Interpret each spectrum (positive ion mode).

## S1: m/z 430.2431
99.0452 = 5
102.0917 = 10 [C5H12NO+]
115.0384 = 14 [C5H7O3+ (*C(=O)CCC(=O)OC)]
123.1166 = 21 [C9H15+]
159.0656 = 28 [C7H11O4+ (*CCOC(=O)CCC(=O)OC)]
216.1224 = 100 [C10H18NO4+]
217.1233 = 12
242.1386 = 8 [C12H20NO4+]
303.0474 = 4
430.2406 = 11 [C21H36NO8+ (precursor)]
-> [M+H]+ of C21H35NO8, probably COC(=O)CCC(=O)OCCN1C(C)(C)CC(OC(=O)CCC(=O)OC)CC1(C)C. Likely class: Carboxylic acids and derivatives. Retention 3.9 min.
Candidates for C21H35NO8 [M+H]+, with the chance of each: COC(=O)CCC(=O)OCCN1C(C)(C)CC(OC(=O)CCC(=O)OC)CC1(C)C (0.78); other (0.22)

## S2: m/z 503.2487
121.1007 = 4 [C9H13+]
133.1010 = 21 [C10H13+]
137.0956 = 18 [C9H13O+]
149.0963 = 4 [C10H13O+]
149.1304 = 7
151.1110 = 8 [C10H15O+]
165.1273 = 16 [C11H17O+]
191.1426 = 30 [C13H19O+]
192.1464 = 5
209.1531 = 100 [C13H21O2+]
210.1564 = 11
-> Tentatively CC1=C(C=CC(C)OC2OC(COC3OCC(O)C(O)C3O)C(O)C(O)C2O)C(C)(C)CC(=O)C1 or a related isomer (C24H38O11, [M+H]+). Likely class: Fatty Acyls. Retention 3.9 min.
Candidates for C24H38O11 [M+H]+, with the chance of each: CC1=C(C=CC(C)OC2OC(COC3OCC(O)C(O)C3O)C(O)C(O)C2O)C(C)(C)CC(=O)C1 (0.25); CC1=CC(=O)CC(C)(C)C1C=CC(C)OC1OC(COC2OC(CO)C(O)C2O)C(O)C(O)C1O (0.07); CC1=C(C=CC(C)OC2OC(CO)C(O)C(O)C2OC2OCC(O)(CO)C2O)C(C)(C)CC(=O)C1 (0.05); 3-Oxo-alpha-ionol 9-[apiosyl-(1->6)-glucoside], CC1=CC(=O)CC(C)(C)C1C=CC(C)OC1OC(COC2OCC(O)(CO)C2O)C(O)C(O)C1O (0.03); other (0.60)

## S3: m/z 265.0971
128.9859 = 5
167.0601 = 9 [C11H7N2+ (*c1nccc2c1[nH]c1ccccc12)]
185.0726 = 14
205.0760 = 6 [C14H9N2+ loss of C2H4O2]
206.0834 = 100 [C14H10N2+•]
207.0882 = 32
219.0910 = 25 [C15H11N2+ loss of CH2O2]
220.0957 = 9
235.0857 = 10 [C15H11N2O+ loss of CH2O]
247.0858 = 39 [C16H11N2O+ loss of H2O]
248.0920 = 16
265.0964 = 79 [C16H13N2O2+ (precursor)]
-> [M+H]+ of C16H12N2O2, probably Perlolyrine, OCc1ccc(-c2nccc3c2[nH]c2ccccc23)o1. Retention 4.0 min.
Candidates for C16H12N2O2 [M+H]+, with the chance of each: Perlolyrine, OCc1ccc(-c2nccc3c2[nH]c2ccccc23)o1 (0.74); other (0.26)

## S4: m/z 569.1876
97.0287 = 5 [C5H5O2+]
107.0487 = 82 [C7H7O+]
108.0522 = 7
115.0389 = 5 [C5H7O3+]
127.0389 = 5 [C6H7O3+]
145.0467 = 4
149.0597 = 8 [C9H9O2+]
169.0490 = 40 [C8H9O4+]
170.0534 = 5
275.0906 = 100 [C15H15O5+]
276.0947 = 16
341.1041 = 5
-> Ion C26H33O14+, likely [M+H]+ of C26H32O14; structure open. Likely class: Flavonoids. Retention 4.0 min.
Candidates for C26H32O14 [M+H]+, with the chance of each: O=C(CCc1ccc(O)cc1)c1c(O)cc(O)cc1OC1OC(COC2OCC(O)C(O)C2O)C(O)C(O)C1O (0.30); Phloretin xylosyl-galactoside, O=C(CCc1ccc(O)cc1)c1c(O)cc(O)cc1OC1OC(CO)C(O)C(O)C1OC1OC(CO)C(O)C1O (0.04); other (0.66)

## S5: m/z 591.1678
297.0776 = 3 [C8H18NaO10+]
317.0860 = 20 [C13H17O9+]
459.1227 = 4 [C21H24NaO10+]
588.4056 = 3
591.1688 = 100 [C26H32NaO14+ (precursor)]
-> Ion C26H32NaO14+, likely [M+Na]+ of C26H32O14; structure open. This scan alone may not settle the call. Retention 4.0 min.

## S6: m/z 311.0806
92.0497 = 10 [C6H6N+ (*c1ccc(N)cc1)]
108.0442 = 39 [C6H6NO+]
141.0525 = 5
154.0609 = 13 [C6H8N3O2+ (*Nc1cc(OC)nc(OC)n1)]
155.0670 = 8
156.0105 = 36 [C6H6NO2S+ (*S(=O)(=O)c1ccc(N)cc1)]
156.0762 = 100 [C6H10N3O2+ (*Nc1cc(OC)nc(OC)n1)]
157.0805 = 6
173.0569 = 8
218.0218 = 8 [C6H8N3O4S+ (*S(=O)(=O)Nc1cc(OC)nc(OC)n1)]
230.0782 = 4
245.1024 = 9 [C12H13N4O2+ loss of H2O2S]
311.0800 = 13 [C12H15N4O4S+ (precursor)]
-> [M+H]+ of C12H14N4O4S, probably Sulfadimethoxine, COc1cc(NS(=O)(=O)c2ccc(N)cc2)nc(OC)n1. Likely class: Benzene and substituted derivatives. Retention 4.4 min.
Candidates for C12H14N4O4S [M+H]+, with the chance of each: Sulfadimethoxine, COc1cc(NS(=O)(=O)c2ccc(N)cc2)nc(OC)n1 (0.79); sulphamoprine, COc1cc(OC)nc(NS(=O)(=O)c2ccc(N)cc2)n1 (0.09); Sulfadoxine, COc1ncnc(NS(=O)(=O)c2ccc(N)cc2)c1OC (0.05); other (0.07)

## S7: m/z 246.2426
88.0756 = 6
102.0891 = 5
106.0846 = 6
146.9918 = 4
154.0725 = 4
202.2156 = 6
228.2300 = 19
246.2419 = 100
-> Ion formula C14H32NO2+; adduct and structure open. This scan alone may not settle the call. Retention 5.1 min.

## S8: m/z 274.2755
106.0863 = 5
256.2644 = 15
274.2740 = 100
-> Ion formula C16H36NO2+; adduct and structure open. This scan alone may not settle the call. Retention 5.8 min.

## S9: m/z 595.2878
98.9863 = 6
109.1004 = 4 [C8H13+]
121.1008 = 5 [C9H13+]
135.1168 = 8 [C10H15+]
155.0097 = 12 [C3H8O5P+]
173.0211 = 5 [C3H10O6P+]
261.0380 = 6 [C13H9O6+]
261.2213 = 9 [C18H29O+]
335.0751 = 6
335.2577 = 100 [C21H35O3+]
336.2620 = 24
337.2665 = 6
-> Probably LPI 18:3, C27H47O12P, as [M+H]+. Retention 6.3 min.

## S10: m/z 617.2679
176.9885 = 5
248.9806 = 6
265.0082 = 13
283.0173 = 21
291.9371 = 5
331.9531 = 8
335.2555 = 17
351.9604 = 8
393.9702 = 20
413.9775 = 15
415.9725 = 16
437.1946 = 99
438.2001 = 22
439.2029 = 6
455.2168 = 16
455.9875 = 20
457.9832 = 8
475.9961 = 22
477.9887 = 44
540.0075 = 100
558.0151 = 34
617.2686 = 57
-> Ion formula C27H47NaO12P+; adduct and structure open. Some main peaks are unassigned, so the spectrum may be mixed. Retention 6.3 min.

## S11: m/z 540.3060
86.0961 = 8 [C5H12N+]
104.1058 = 34 [C5H14NO+]
146.9799 = 12
335.2568 = 12
336.2610 = 6
481.2341 = 100 [C23H39NaO7P+ loss of C3H9N]
482.2378 = 34
483.2414 = 5
540.3092 = 15 [C26H48NNaO7P+ (precursor)]
-> Ion C26H48NNaO7P+, likely [M+Na]+ of C26H48NO7P; structure open. Likely class: Glycerophospholipids. Retention 6.5 min.

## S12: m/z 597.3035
98.9842 = 5 [H4O4P+]
155.0095 = 13 [C3H8O5P+]
173.0200 = 5 [C3H10O6P+]
261.0351 = 5 [C6H14O9P+]
263.2368 = 5 [C18H31O+]
337.2736 = 100 [C21H37O3+]
338.2771 = 23
-> A weak lead: LPI 18:2, C27H49O12P, [M+H]+. Retention 6.6 min.

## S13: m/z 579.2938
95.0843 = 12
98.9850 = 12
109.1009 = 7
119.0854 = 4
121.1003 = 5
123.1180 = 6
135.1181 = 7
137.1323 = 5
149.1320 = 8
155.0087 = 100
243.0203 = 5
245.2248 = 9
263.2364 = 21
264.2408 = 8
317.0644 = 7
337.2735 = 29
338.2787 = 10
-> Tentative composition C27H48O11P+. Some main peaks are unassigned, so the spectrum may be mixed. Retention 6.6 min.

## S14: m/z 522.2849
88.0411 = 5
95.0869 = 7
98.9831 = 11 [H4O4P+]
107.0842 = 4
155.0092 = 17 [C3H8O5P+]
173.0196 = 18 [C3H10O6P+]
245.2272 = 7
263.2354 = 11 [C18H31O+]
264.2447 = 5
337.2735 = 100 [C21H37O3+]
338.2772 = 28
339.2834 = 5
350.2676 = 11 [C21H36NO3+]
-> Probably LPS 18:2, C24H44NO9P, as [M+H]+. Retention 6.7 min.

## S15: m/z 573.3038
155.0100 = 12 [C3H8O5P+]
313.2734 = 100 [C19H37O3+]
314.2777 = 21
-> Probably LPI 16:0, C25H49O12P, as [M+H]+. Retention 6.8 min.

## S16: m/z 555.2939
98.9848 = 19 [H4O4P+]
123.1147 = 5
155.0097 = 100 [C3H8O5P+]
239.2398 = 5
313.2729 = 26 [C19H37O3+]
314.2783 = 5
473.1976 = 40
474.2018 = 16
-> Probably LPI 16:0, C25H49O12P, as [M+H-H2O]+. Retention 6.8 min.

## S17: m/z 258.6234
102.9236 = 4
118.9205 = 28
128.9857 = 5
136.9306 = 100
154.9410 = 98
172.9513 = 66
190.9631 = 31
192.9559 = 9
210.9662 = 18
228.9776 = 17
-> Reads as inorganic or metal-containing ion. Retention 6.8 min.

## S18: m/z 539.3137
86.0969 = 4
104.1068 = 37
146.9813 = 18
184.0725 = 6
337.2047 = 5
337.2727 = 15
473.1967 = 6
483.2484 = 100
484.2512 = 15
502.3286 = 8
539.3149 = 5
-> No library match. No confident formula. Neutral losses: C4H8 to 483.2484. Fragments with one fitting formula: 104.1068 C5H14NO+. Often a marker: 104.1068 (choline); isomers are possible. Retention 6.8 min.

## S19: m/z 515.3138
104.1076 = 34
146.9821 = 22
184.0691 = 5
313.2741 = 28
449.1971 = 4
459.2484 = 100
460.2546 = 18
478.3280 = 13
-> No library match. No confident formula. Neutral losses: C4H8 to 459.2484. Fragments with one fitting formula: 104.1076 C5H14NO+. Often a marker: 104.1076 (choline); isomers are possible. Retention 7.0 min.

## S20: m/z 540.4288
102.0927 = 9
123.1155 = 15 [C9H15+]
283.2635 = 28 [C18H35O2+]
284.2716 = 5
340.3212 = 100 [C21H42NO2+]
341.3223 = 23
366.3361 = 7 [C23H44NO2+]
540.4252 = 28 [C31H58NO6+ (precursor)]
-> Ion C31H58NO6+, likely [M+H]+ of C31H57NO6; structure open. Likely class: Fatty Acyls. Retention 7.9 min.
Candidates for C31H57NO6 [M+H]+, with the chance of each: CCCCCCCCCCCCCCCC(=O)OCCN1C(C)(C)CC(OC(=O)CCC(=O)O)CC1(C)C (in silico) (0.23); other (0.77)

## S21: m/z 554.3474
88.0387 = 8 [C3H6NO2+]
95.0850 = 5 [C7H11+]
98.9837 = 8 [H4O4P+]
155.0110 = 13 [C3H8O5P+]
173.0174 = 9
206.1233 = 4
337.2067 = 9
369.3371 = 100 [C23H45O3+]
370.3384 = 27
371.3459 = 6
374.7644 = 7
382.3325 = 16 [C23H44NO3+]
-> Probably LPS 20:0, C26H52NO9P, as [M+H]+. Retention 8.1 min.

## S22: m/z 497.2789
441.2169 = 32 [C24H35NaO4P+ loss of C4H8]
442.2211 = 8
497.2794 = 100 [C28H43NaO4P+ (precursor)]
-> [M+Na]+ of C28H43O4P; best candidate, uncertain: bis(2,4-ditert-butylphenyl) hydrogen phosphate, CC(C)(C)c1ccc(OP(=O)(O)Oc2ccc(C(C)(C)C)cc2C(C)(C)C)c(C(C)(C)C)c1. Likely class: Organic phosphoric acids and derivatives. Another ion of the same compound would help confirm this. Retention 8.2 min.

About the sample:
Source given for the study: food metagenome
MS platform: maXis
This injection: extract: ethanol-water (9:1); material: beverage; food category: beverage_nonalcoholic; setting: liquid; method: C18 reverse phase UHPLC, ESI positive, Bruker maXis impact HD
Dataset: GFOP - Food - Beverage - Data set 1
